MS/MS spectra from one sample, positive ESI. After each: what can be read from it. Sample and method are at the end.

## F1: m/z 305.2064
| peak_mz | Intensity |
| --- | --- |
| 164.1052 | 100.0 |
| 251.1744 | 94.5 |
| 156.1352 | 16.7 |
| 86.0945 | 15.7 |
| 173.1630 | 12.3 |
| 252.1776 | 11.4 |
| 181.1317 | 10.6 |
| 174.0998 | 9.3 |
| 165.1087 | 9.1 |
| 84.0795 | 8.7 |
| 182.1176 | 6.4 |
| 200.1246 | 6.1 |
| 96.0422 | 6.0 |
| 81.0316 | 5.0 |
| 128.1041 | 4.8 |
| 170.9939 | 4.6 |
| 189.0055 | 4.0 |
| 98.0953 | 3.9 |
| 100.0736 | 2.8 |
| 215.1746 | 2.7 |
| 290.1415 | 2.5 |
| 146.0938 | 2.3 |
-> Mass differences fit C5H8O4 to 173.1630. Fragments with one fitting formula: 86.0945 C5H12N+, 84.0795 C5H10N+. Commonly read as 86.0945 (leucine or isoleucine immonium), though other structures fit. Ranked ion formulas (unconfirmed): C14H29N2O5+ (60% of fragment height). Eluted at 0.5 min.

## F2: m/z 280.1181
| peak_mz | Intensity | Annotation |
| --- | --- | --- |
| 194.0355 | 100.0 |  |
| 196.0320 | 24.8 |  |
| 159.0658 | 13.7 | C10H9NO+• |
| 166.0396 | 13.3 |  |
| 280.1186 | 11.1 | C14H18NO5+ (precursor) |
| 195.0400 | 8.7 |  |
| 130.0642 | 5.0 | C9H8N+ |
| 234.1102 | 4.7 | C13H16NO3+ (loss of CH2O2) |
| 131.0702 | 4.0 | C6H11O3+ |
| 168.0379 | 4.0 |  |
| 158.0586 | 3.4 |  |
| 156.0800 | 3.3 |  |
| 120.0785 | 3.0 |  |
| 174.0902 | 2.9 |  |
| 160.0707 | 2.7 |  |
| 278.1395 | 2.7 |  |
| 144.0780 | 2.6 |  |
| 214.1426 | 2.6 |  |
| 132.0793 | 2.3 |  |
| 123.0780 | 2.0 |  |
| 130.0835 | 1.9 |  |
| 145.0723 | 1.8 |  |
-> Best ion formula, uncertain: C14H18NO5+. This scan alone may not settle the call. Eluted at 0.5 min.

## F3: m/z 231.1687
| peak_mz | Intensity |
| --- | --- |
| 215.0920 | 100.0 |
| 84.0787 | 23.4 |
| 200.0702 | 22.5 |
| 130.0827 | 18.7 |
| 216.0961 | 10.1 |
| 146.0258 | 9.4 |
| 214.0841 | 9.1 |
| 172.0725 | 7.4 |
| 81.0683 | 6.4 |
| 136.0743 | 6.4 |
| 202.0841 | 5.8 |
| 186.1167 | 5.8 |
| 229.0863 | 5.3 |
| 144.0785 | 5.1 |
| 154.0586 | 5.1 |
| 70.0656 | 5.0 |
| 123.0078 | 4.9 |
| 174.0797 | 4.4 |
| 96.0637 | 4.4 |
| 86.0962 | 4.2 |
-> Best ion formula, uncertain: C11H23N2O3+. This scan alone may not settle the call. Some main peaks are unassigned, so the spectrum may be mixed. Eluted at 0.6 min.

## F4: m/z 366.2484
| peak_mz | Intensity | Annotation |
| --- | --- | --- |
| 366.2481 | 100.0 | C18H32N5O3+ (precursor) |
| 324.2273 | 61.3 | C17H30N3O3+ (loss of CH2N2) |
| 349.2225 | 21.7 | C18H29N4O3+ (loss of NH3) |
| 238.1411 | 14.5 | C13H20NO3+ |
| 166.1315 | 11.9 | C9H16N3+ |
| 139.0743 | 9.7 | C8H11O2+ |
| 325.2343 | 8.6 | C17H31N3O3+• |
| 84.0794 | 7.9 | C5H10N+ |
| 307.2000 | 7.8 | C17H27N2O3+ (loss of CH5N3) |
| 281.1835 | 7.4 | C15H25N2O3+ (loss of C3H7N3) |
| 226.0808 | 6.1 |  |
| 209.0736 | 5.9 |  |
| 364.1804 | 5.8 |  |
| 364.1413 | 5.6 |  |
| 148.0733 | 5.5 |  |
| 141.1353 | 5.3 |  |
| 70.0628 | 5.3 |  |
| 168.1492 | 5.2 |  |
| 98.0930 | 4.9 |  |
| 110.0699 | 4.9 | C5H8N3+ |
| 167.1159 | 4.9 | C9H15N2O+ |
| 112.0761 | 4.8 |  |
-> C18H32N5O3+; most likely C18H31N5O3 as [M+H]+. No structure assigned. This scan alone may not settle the call. Eluted at 0.6 min.
Chance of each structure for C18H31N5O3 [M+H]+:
- N=C(N)N1CCN(CCCCN2C(=O)CC3(CCCC3)C(O)C2=O)CC1 (in silico), p=13%
- other, p=87%

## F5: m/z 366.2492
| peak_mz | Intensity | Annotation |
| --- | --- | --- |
| 366.2482 | 100.0 | C18H32N5O3+ (precursor) |
| 324.2268 | 80.9 | C17H30N3O3+ (loss of CH2N2) |
| 252.0718 | 42.4 |  |
| 307.2014 | 29.8 |  |
| 349.2235 | 22.1 |  |
| 188.0555 | 20.0 | C8H6N5O+ |
| 281.1851 | 16.8 | C15H25N2O3+ (loss of C3H7N3) |
| 325.2301 | 16.6 |  |
| 162.0755 | 15.1 | C7H8N5+ |
| 139.0734 | 14.5 | C8H11O2+ |
| 289.0445 | 13.3 |  |
| 136.0578 | 13.2 |  |
| 281.0229 | 10.5 |  |
| 146.0589 | 9.0 | C9H8NO+ |
| 234.0598 | 8.7 |  |
| 238.1411 | 8.6 | C13H20NO3+ |
| 112.0846 | 8.5 | C5H10N3+ |
| 235.0106 | 8.5 |  |
| 271.0350 | 8.5 |  |
| 86.0703 | 8.0 | C3H8N3+ |
| 132.0797 | 6.3 | C9H10N+ |
| 84.9598 | 6.2 |  |
-> C18H32N5O3+; most likely C18H31N5O3 as [M+H]+. No structure assigned. Eluted at 0.8 min.
Chance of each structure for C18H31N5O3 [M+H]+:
- N=C(N)N1CCN(CCCCN2C(=O)CC3(CCCC3)C(O)C2=O)CC1 (in silico), p=19%
- other, p=81%

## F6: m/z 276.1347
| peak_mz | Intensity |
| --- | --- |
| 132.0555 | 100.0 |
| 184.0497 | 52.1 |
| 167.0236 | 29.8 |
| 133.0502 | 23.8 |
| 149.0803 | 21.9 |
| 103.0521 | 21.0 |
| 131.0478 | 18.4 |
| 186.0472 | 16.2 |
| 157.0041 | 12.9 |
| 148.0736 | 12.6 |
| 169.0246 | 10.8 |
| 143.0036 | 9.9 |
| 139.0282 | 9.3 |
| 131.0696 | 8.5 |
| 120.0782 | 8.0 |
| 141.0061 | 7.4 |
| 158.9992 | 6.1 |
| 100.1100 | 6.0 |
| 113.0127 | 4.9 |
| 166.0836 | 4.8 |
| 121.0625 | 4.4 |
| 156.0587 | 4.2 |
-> Likely calcium adduct ion: CaC10H24N2O4+. Eluted at 0.8 min.

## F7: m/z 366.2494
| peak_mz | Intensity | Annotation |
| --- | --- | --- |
| 366.2497 | 100.0 | C18H32N5O3+ (precursor) |
| 324.2263 | 94.6 | C17H30N3O3+ (loss of CH2N2) |
| 307.1998 | 41.2 | C17H27N2O3+ (loss of CH5N3) |
| 281.1831 | 27.4 | C15H25N2O3+ (loss of C3H7N3) |
| 238.1413 | 24.7 | C13H20NO3+ |
| 139.0727 | 19.9 | C6H9N3O+• |
| 325.2289 | 16.8 |  |
| 349.2205 | 14.2 | C18H29N4O3+ (loss of NH3) |
| 112.0846 | 12.7 |  |
| 188.0700 | 11.9 | C11H10NO2+ |
| 308.1982 | 6.6 |  |
| 282.1903 | 5.6 | C13H24N5O2+ (loss of C5H8O) |
| 210.1464 | 4.3 | C12H20NO2+ |
| 86.0707 | 3.8 | C3H8N3+ |
| 326.2282 | 3.8 |  |
| 141.1386 | 3.6 |  |
| 144.0769 | 3.2 |  |
| 202.0810 | 3.1 |  |
| 239.1449 | 3.1 |  |
| 95.0578 | 3.0 |  |
| 350.2221 | 2.9 |  |
| 206.0799 | 2.8 |  |
-> C18H32N5O3+; most likely C18H31N5O3 as [M+H]+. No structure assigned. Eluted at 0.8 min.
Chance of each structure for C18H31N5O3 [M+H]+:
- N=C(N)N1CCN(CCCCN2C(=O)CC3(CCCC3)C(O)C2=O)CC1 (in silico), p=19%
- other, p=81%

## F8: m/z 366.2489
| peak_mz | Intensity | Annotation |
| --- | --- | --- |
| 366.2491 | 100.0 | C18H32N5O3+ (precursor) |
| 324.2278 | 87.1 |  |
| 307.1996 | 28.5 | C17H27N2O3+ (loss of CH5N3) |
| 281.1837 | 26.0 | C15H25N2O3+ (loss of C3H7N3) |
| 238.1415 | 20.5 | C13H20NO3+ |
| 349.2212 | 20.4 | C18H29N4O3+ (loss of NH3) |
| 112.0853 | 15.2 | C5H10N3+ |
| 139.0735 | 13.3 | C8H11O2+ |
| 325.2289 | 11.9 |  |
| 188.0697 | 10.0 | C11H10NO2+ |
| 308.1984 | 8.2 |  |
| 146.0582 | 8.2 | C9H8NO+ |
| 350.2226 | 6.1 |  |
| 86.0696 | 5.7 | C3H8N3+ |
| 168.0959 | 5.5 |  |
| 282.1842 | 4.8 |  |
| 364.1916 | 4.6 |  |
| 140.0779 | 4.1 |  |
| 190.0863 | 4.1 |  |
| 229.0935 | 3.8 |  |
| 235.9582 | 3.7 |  |
| 210.1482 | 3.5 | C12H20NO2+ |
-> C18H32N5O3+; most likely C18H31N5O3 as [M+H]+. No structure assigned. Eluted at 0.9 min.
Chance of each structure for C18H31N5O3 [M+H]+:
- N=C(N)N1CCN(CCCCN2C(=O)CC3(CCCC3)C(O)C2=O)CC1 (in silico), p=19%
- other, p=81%

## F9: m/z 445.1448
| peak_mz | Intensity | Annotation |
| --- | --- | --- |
| 194.0360 | 100.0 |  |
| 280.1184 | 48.8 | C14H19ClN3O+ |
| 177.0464 | 41.6 | C9H9N2S+ |
| 166.0322 | 39.9 |  |
| 445.1425 | 33.4 | C22H26ClN4O2S+ (precursor) |
| 196.0310 | 22.1 |  |
| 263.0923 | 21.3 |  |
| 152.0155 | 19.8 | C7H6NOS+ |
| 191.0609 | 13.5 |  |
| 282.1162 | 12.6 |  |
| 281.1222 | 12.1 |  |
| 151.0079 | 9.5 | C4H8ClN2S+ |
| 430.1187 | 9.5 |  |
| 264.0894 | 6.4 |  |
| 413.1121 | 6.2 |  |
| 249.0865 | 5.8 | C12H14ClN4+ |
| 195.0361 | 5.6 |  |
| 432.1125 | 4.8 |  |
| 278.1052 | 4.4 |  |
| 237.0868 | 4.4 | C11H14ClN4+ |
-> Tentatively CS(=O)c1ccccc1C(=N)N1CCN(CCc2cc3c(cc2Cl)NC(=O)C3)CC1 or a related isomer (C22H25ClN4O2S, [M+H]+). Eluted at 1.8 min.
Chance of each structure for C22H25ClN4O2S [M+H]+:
- CS(=O)c1ccccc1C(=N)N1CCN(CCc2cc3c(cc2Cl)NC(=O)C3)CC1, p=36%
- other, p=64%

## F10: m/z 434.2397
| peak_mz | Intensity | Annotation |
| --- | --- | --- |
| 434.2395 | 100.0 | C21H32N5O5+ (precursor) |
| 138.0628 | 13.6 |  |
| 122.0698 | 12.5 | C6H8N3+ |
| 195.0739 | 6.5 | C9H11N2O3+ |
| 297.1790 | 5.8 | C15H25N2O4+ |
| 123.0722 | 5.2 |  |
| 166.0947 | 4.5 | C8H12N3O+ |
| 313.1734 | 4.5 | C15H25N2O5+ |
| 416.2341 | 3.9 |  |
| 254.1342 | 3.3 | C11H18N4O3+• |
| 236.1268 | 3.1 | C13H18NO3+ |
| 235.1548 | 3.0 |  |
-> Best ion formula, uncertain: C21H32N5O5+. Eluted at 1.8 min.
Chance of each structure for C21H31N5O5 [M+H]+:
- O=C1CC2(CCC(O)C2)C(O)C(=O)N1CCCCN1CCN(c2ncc(O)cn2)CC1 (in silico), p=12%
- other, p=88%

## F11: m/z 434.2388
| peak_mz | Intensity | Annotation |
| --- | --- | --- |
| 434.2386 | 100.0 | C21H32N5O5+ (precursor) |
| 122.0686 | 30.9 |  |
| 313.1750 | 7.2 |  |
| 150.1003 | 6.5 | C8H12N3+ |
| 148.0857 | 4.6 | C8H10N3+ |
| 270.1297 | 4.3 |  |
| 98.0942 | 3.9 |  |
| 223.0688 | 3.8 | C10H11N2O4+ |
| 219.1600 | 3.4 |  |
| 138.0657 | 3.3 | C6H8N3O+ |
| 195.0751 | 3.2 | C9H11N2O3+ |
| 178.0852 | 3.0 | C10H12NO2+ |
| 166.0937 | 3.0 |  |
| 198.0751 | 3.0 |  |
| 123.0738 | 2.9 |  |
| 84.0786 | 2.6 |  |
| 116.0699 | 2.5 | C5H10NO2+ |
| 233.0968 | 2.2 |  |
| 297.1782 | 1.8 | C15H25N2O4+ |
| 193.0934 | 1.7 |  |
| 166.0473 | 1.6 |  |
| 404.2227 | 1.6 | C20H30N5O4+ (loss of CH2O) |
-> Best ion formula, uncertain: C21H32N5O5+. Eluted at 2.3 min.

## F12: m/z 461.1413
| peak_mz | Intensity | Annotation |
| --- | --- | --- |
| 194.0355 | 100.0 |  |
| 280.1194 | 46.2 | C14H19ClN3O+ |
| 196.0309 | 36.5 |  |
| 461.1414 | 31.4 | C22H26ClN4O3S+ (precursor) |
| 225.0675 | 23.9 |  |
| 282.1192 | 13.9 | C16H16N3O2+ |
| 182.0245 | 11.6 | C8H8NO2S+ |
| 251.0818 | 11.2 |  |
| 281.1205 | 10.8 |  |
| 195.0375 | 8.5 |  |
| 263.0963 | 8.0 | C11H20ClN2OS+ |
| 459.1746 | 7.7 |  |
| 156.0761 | 7.5 | C6H10N3O2+ |
| 110.0681 | 5.9 |  |
| 283.1231 | 5.5 |  |
| 237.0763 | 5.4 |  |
| 168.0725 | 5.1 |  |
| 246.1296 | 4.9 | C15H20NS+ |
| 84.0809 | 4.9 | C5H10N+ |
| 138.0519 | 4.8 |  |
| 265.0874 | 4.4 |  |
| 226.0748 | 4.3 | C7H17ClN3OS+ |
-> C22H26ClN4O3S+; most likely C22H25ClN4O3S as [M+H]+. No structure assigned. Eluted at 2.4 min.

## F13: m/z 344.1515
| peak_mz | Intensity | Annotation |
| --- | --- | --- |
| 270.0776 | 100.0 | C12H16NO4S+ (loss of C4H10O) |
| 224.0723 | 42.9 | C11H14NO2S+ |
| 181.0535 | 22.9 | C9H11NOS+• |
| 271.0803 | 19.5 |  |
| 180.0455 | 17.3 | C9H10NOS+ |
| 152.0498 | 16.4 |  |
| 272.0753 | 12.3 |  |
| 147.0665 | 11.3 | C9H9NO+• |
| 342.1436 | 8.5 |  |
| 149.0804 | 6.3 | C6H13O4+ |
| 163.0209 | 5.8 | C9H7OS+ |
| 110.0723 | 5.7 |  |
| 139.0192 | 5.5 | C7H7OS+ |
| 146.0563 | 5.5 |  |
| 225.0726 | 5.2 |  |
| 344.1519 | 5.2 | C16H26NO5S+ (precursor) |
| 106.0630 | 4.4 | C7H8N+ |
| 120.0772 | 4.3 |  |
| 144.9977 | 4.2 |  |
| 84.0790 | 4.0 |  |
| 153.0498 | 3.9 |  |
| 191.1009 | 3.8 |  |
-> Best ion formula, uncertain: C16H26NO5S+. Eluted at 2.5 min.

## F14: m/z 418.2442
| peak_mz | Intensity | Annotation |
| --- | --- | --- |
| 418.2441 | 100.0 |  |
| 138.0638 | 31.2 | C6H8N3O+ |
| 281.1845 | 18.8 | C15H25N2O3+ |
| 166.0949 | 13.3 | C8H12N3O+ |
| 238.1417 | 9.8 | C13H20NO3+ |
| 167.0693 | 3.1 | C9H11O3+ |
| 95.0850 | 2.3 | C7H11+ |
| 84.0767 | 2.2 |  |
| 116.0683 | 2.2 |  |
| 164.0750 | 2.1 |  |
| 179.0856 | 2.0 |  |
| 139.0656 | 2.0 |  |
| 220.1332 | 2.0 |  |
| 416.2407 | 1.9 |  |
| 125.0597 | 1.8 | C7H9O2+ |
| 239.1457 | 1.7 |  |
| 282.1930 | 1.7 | C18H24N3+ |
| 178.1217 | 1.6 | C11H16NO+ |
| 124.0727 | 1.6 |  |
| 98.0939 | 1.5 |  |
| 136.0740 | 1.5 | C8H10NO+ |
| 129.1011 | 1.5 | C6H13N2O+ |
-> Tentatively O=C1CC2(CCCC2)C(O)C(=O)N1CCCCN1CCN(c2ncc(O)cn2)CC1 or a related isomer (C21H31N5O4, [M+H]+). Eluted at 2.6 min.
Chance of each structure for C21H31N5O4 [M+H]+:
- O=C1CC2(CCCC2)C(O)C(=O)N1CCCCN1CCN(c2ncc(O)cn2)CC1, p=36%
- O=C1CC2(CCC(O)C2)CC(=O)N1CCCCN1CCN(c2ncc(O)cn2)CC1 (in silico), p=6%
- O=C1CC2(CCCC2)C(C(=O)NCCCCN2CCN(c3ncc(O)cn3)CC2)O1 (in silico), p=3%
- other, p=55%

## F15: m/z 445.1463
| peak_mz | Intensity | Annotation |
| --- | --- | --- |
| 210.0303 | 100.0 |  |
| 296.1132 | 50.6 |  |
| 445.1441 | 40.5 | C22H26ClN4O2S+ (precursor) |
| 212.0271 | 38.5 |  |
| 150.0343 | 37.5 |  |
| 298.1118 | 16.6 | C14H21ClN3S+ |
| 211.0324 | 10.1 |  |
| 297.1166 | 10.1 |  |
| 182.0335 | 9.8 |  |
| 168.0787 | 8.7 |  |
| 193.0778 | 8.5 | C10H13N2S+ |
| 219.0954 | 7.4 | C11H20ClS+ |
| 116.0676 | 6.8 |  |
| 279.0906 | 5.4 |  |
| 151.0402 | 4.9 |  |
| 123.0219 | 4.6 |  |
| 443.2254 | 4.5 |  |
| 194.0853 | 4.3 |  |
| 253.0718 | 4.3 |  |
| 280.1204 | 4.3 |  |
| 409.1709 | 3.8 |  |
| 238.1418 | 3.7 |  |
-> C22H26ClN4O2S+; most likely C22H25ClN4O2S as [M+H]+. No structure assigned. Class: Indoles and derivatives. Eluted at 2.6 min.

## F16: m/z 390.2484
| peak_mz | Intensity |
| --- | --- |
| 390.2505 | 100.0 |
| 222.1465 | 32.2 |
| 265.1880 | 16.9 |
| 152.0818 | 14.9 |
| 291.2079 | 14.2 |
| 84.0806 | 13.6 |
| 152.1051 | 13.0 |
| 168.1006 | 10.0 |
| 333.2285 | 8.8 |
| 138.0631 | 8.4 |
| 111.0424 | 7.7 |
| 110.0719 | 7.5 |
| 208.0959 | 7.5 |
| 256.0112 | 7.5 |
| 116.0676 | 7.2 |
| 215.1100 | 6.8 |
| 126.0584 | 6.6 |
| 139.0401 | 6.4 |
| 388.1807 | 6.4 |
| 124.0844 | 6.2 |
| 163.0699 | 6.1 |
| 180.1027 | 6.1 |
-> Fragments with one fitting formula: 84.0806 C5H10N+. Commonly read as 84.0806 (lysine or pipecolate immonium), though other structures fit. Eluted at 2.7 min.

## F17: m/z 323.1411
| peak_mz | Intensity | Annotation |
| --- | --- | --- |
| 178.0308 | 100.0 | C9H8NOS+ |
| 267.0803 | 22.3 |  |
| 224.0357 | 11.7 | C10H10NO3S+ (loss of C6H13N) |
| 204.0456 | 9.1 | C11H10NOS+ |
| 179.0332 | 7.6 |  |
| 180.0248 | 7.0 |  |
| 147.0662 | 5.8 |  |
| 124.0726 | 5.3 |  |
| 150.0363 | 4.8 | C8H8NS+ |
| 136.0754 | 4.5 | C8H10NO+ |
| 243.1002 | 4.4 | C15H15O3+ (loss of CH8N2S) |
| 180.0471 | 4.1 | C9H10NOS+ |
| 289.1060 | 3.8 |  |
| 146.0556 | 3.7 |  |
| 268.0833 | 3.3 |  |
| 121.0268 | 3.3 |  |
| 148.0711 | 3.2 |  |
| 199.0759 | 3.1 |  |
| 245.1157 | 3.1 |  |
| 211.0756 | 2.9 |  |
| 278.1326 | 2.9 |  |
| 271.0959 | 2.8 |  |
-> C16H23N2O3S+; most likely C16H22N2O3S as [M+H]+. No structure assigned. Eluted at 2.8 min.

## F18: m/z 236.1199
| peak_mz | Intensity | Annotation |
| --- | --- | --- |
| 150.0354 | 100.0 | C8H8NS+ (loss of C4H10N2) |
| 123.0244 | 37.8 | C7H7S+ |
| 134.0039 | 20.5 | C7H4NS+ |
| 87.0907 | 19.9 | C4H11N2+ |
| 236.1193 | 18.4 | C12H18N3S+ (precursor) |
| 194.0359 | 14.6 |  |
| 159.0664 | 12.6 |  |
| 121.0081 | 10.8 |  |
| 152.0281 | 7.2 |  |
| 151.0362 | 6.9 |  |
| 130.0639 | 6.3 | C9H8N+ |
| 117.0557 | 5.9 |  |
| 196.0305 | 4.8 |  |
| 104.0477 | 4.2 | C7H6N+ |
| 135.0102 | 4.1 |  |
| 131.0681 | 4.0 |  |
| 166.0410 | 3.8 |  |
| 160.0708 | 3.7 |  |
| 124.0274 | 2.7 |  |
| 146.0598 | 2.5 |  |
| 125.0191 | 2.1 |  |
| 88.0936 | 2.0 |  |
-> C12H18N3S+; most likely C12H17N3S as [M+H]+. No structure assigned. Eluted at 2.9 min.
Chance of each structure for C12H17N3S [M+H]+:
- (2-methylsulfanylphenyl)-piperazin-1-ylmethanimine, CSc1ccccc1C(=N)N1CCNCC1, p=45%
- other, p=55%

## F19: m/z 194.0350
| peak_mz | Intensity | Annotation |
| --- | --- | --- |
| 130.0630 | 100.0 | C9H8N+ (loss of CHClO) |
| 166.0392 | 59.7 | C9H9ClN+ (loss of CO) |
| 131.0705 | 52.7 | C9H9N+• |
| 159.0657 | 52.4 | C10H9NO+• |
| 103.0521 | 28.4 | C8H7+ (loss of C2H2ClNO) |
| 194.0343 | 22.6 | C10H9ClNO+ (precursor) |
| 168.0360 | 17.6 |  |
| 139.0290 | 14.6 | C8H8Cl+ (loss of C2HNO) |
| 158.0574 | 12.8 | C10H8NO+ (loss of HCl) |
| 135.0426 | 10.8 |  |
| 107.0468 | 5.7 |  |
| 167.0431 | 5.3 |  |
| 160.0679 | 4.3 |  |
| 141.0252 | 4.0 |  |
| 104.0531 | 3.9 |  |
| 135.1146 | 3.9 |  |
| 149.0120 | 3.3 |  |
| 93.0686 | 3.0 |  |
| 151.0207 | 2.7 |  |
| 165.0312 | 2.3 |  |
| 164.0256 | 2.3 |  |
| 95.0483 | 2.0 |  |
-> C10H9ClNO+; most likely C10H8ClNO as [M+H]+. No structure assigned. Eluted at 2.9 min.

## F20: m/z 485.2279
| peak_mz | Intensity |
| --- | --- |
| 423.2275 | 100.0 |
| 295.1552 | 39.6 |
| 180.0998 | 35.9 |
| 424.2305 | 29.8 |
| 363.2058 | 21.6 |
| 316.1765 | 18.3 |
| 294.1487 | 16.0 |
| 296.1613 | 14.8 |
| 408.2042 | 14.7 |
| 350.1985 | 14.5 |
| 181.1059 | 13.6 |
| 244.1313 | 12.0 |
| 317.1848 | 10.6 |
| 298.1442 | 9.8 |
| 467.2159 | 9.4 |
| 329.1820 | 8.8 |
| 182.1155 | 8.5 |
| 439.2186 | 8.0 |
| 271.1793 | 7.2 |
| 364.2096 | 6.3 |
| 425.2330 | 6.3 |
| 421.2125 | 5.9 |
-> Ranked ion formulas (unconfirmed): C23H37N2O7S+ (100% of fragment height). Eluted at 3.0 min.

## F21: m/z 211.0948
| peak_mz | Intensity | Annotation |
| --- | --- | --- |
| 123.0425 | 100.0 | C7H7O2+ (loss of C4H8O2) |
| 149.0577 | 53.2 | C9H9O2+ (loss of C2H6O2) |
| 121.0616 | 14.0 |  |
| 165.0887 | 10.3 | C10H13O2+ (loss of CH2O2) |
| 124.0451 | 9.9 |  |
| 91.0521 | 9.2 | C7H7+ |
| 95.0481 | 7.3 | C6H7O+ |
| 193.0845 | 7.2 | C11H13O3+ (loss of H2O) |
| 93.0682 | 7.0 | C7H9+ |
| 159.0666 | 6.8 |  |
| 103.0522 | 6.5 | C8H7+ |
| 79.0518 | 5.1 |  |
| 135.1130 | 4.8 |  |
| 135.0099 | 4.6 |  |
| 130.0636 | 4.3 |  |
| 138.0600 | 4.3 |  |
| 166.0415 | 4.2 |  |
| 150.0353 | 4.0 |  |
| 105.0674 | 4.0 |  |
| 147.0778 | 3.8 |  |
| 194.0361 | 3.7 |  |
| 150.0582 | 3.4 |  |
-> [M+H]+ of C11H14O4; best candidate, uncertain: O=C(O)CCCCc1cc(O)cc(O)c1. Eluted at 3.0 min.
Chance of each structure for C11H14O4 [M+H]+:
- O=C(O)CCCCc1cc(O)cc(O)c1, p=56%
- 5-34DiHydroxyPhenylValeric acid, O=C(O)CCCCc1ccc(O)c(O)c1, p=6%
- other, p=38%

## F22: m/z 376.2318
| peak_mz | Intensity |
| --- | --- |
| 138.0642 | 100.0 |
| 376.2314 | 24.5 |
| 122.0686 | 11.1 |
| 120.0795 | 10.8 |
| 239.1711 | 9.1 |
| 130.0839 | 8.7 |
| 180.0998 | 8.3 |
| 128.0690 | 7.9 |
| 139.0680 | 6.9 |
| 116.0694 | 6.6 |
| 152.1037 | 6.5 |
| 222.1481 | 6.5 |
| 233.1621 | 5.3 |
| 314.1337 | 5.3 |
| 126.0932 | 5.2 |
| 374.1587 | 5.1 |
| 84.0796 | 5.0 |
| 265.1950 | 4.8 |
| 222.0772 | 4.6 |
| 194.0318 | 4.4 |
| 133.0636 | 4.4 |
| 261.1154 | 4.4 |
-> Fragments with one fitting formula: 120.0795 C8H10N+, 116.0694 C5H10NO2+. Eluted at 3.1 min.

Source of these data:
Species: Homo sapiens
Acquired on: maXis
Preparation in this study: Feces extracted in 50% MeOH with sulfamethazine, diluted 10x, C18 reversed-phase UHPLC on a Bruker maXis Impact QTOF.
This injection: method: C18 RP-UHPLC, Bruker maXis Impact; clinical group: HIV infection with opioid and methamphetamine addiction; material: feces; extract: 50% methanol; treatment: no buffer
Study: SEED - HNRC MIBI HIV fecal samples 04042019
